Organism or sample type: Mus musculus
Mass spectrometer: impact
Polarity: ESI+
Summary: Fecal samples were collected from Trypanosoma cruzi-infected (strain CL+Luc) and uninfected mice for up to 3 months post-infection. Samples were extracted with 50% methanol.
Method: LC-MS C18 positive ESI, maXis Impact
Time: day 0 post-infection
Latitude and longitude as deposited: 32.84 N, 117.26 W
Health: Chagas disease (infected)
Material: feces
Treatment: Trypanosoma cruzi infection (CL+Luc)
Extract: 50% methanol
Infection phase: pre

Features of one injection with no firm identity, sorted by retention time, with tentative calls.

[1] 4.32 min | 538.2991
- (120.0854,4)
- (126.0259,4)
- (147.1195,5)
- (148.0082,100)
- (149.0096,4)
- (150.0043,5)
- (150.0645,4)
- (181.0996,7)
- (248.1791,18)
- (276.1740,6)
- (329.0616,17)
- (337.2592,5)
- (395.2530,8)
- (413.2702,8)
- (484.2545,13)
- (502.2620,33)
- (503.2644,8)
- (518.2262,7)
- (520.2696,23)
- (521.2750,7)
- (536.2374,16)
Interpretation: Unassigned.

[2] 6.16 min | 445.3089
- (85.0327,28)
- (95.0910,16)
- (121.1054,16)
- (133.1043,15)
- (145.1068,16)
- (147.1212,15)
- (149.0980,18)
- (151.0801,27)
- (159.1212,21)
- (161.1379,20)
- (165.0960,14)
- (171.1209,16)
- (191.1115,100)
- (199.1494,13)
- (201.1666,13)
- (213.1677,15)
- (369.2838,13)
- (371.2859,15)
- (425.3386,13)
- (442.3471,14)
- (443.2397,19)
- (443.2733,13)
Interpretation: Low-mass fragments fit 149.0980 C10H13O+.

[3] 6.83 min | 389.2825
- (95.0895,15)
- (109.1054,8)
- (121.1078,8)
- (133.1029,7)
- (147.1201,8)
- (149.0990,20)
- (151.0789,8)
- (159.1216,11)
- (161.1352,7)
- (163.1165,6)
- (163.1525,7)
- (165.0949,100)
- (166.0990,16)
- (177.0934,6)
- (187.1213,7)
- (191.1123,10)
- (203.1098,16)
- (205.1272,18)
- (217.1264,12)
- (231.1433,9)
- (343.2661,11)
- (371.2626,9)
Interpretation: Low-mass fragments fit 133.1029 C10H13+.

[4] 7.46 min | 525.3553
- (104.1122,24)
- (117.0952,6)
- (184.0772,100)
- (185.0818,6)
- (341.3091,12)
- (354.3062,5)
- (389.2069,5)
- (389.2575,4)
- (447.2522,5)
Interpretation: Tentative formulas, best first: C28H49N2O7+ (63% of fragment height).

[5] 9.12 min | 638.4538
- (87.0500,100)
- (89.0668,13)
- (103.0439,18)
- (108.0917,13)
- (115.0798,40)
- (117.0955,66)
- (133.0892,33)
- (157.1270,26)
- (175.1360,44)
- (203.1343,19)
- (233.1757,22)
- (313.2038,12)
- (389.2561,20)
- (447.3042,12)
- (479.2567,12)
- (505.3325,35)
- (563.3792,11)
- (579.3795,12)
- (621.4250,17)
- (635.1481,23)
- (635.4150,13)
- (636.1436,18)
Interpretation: Mass differences fit NH3 to 621.4250, C3H9N to 579.3795.
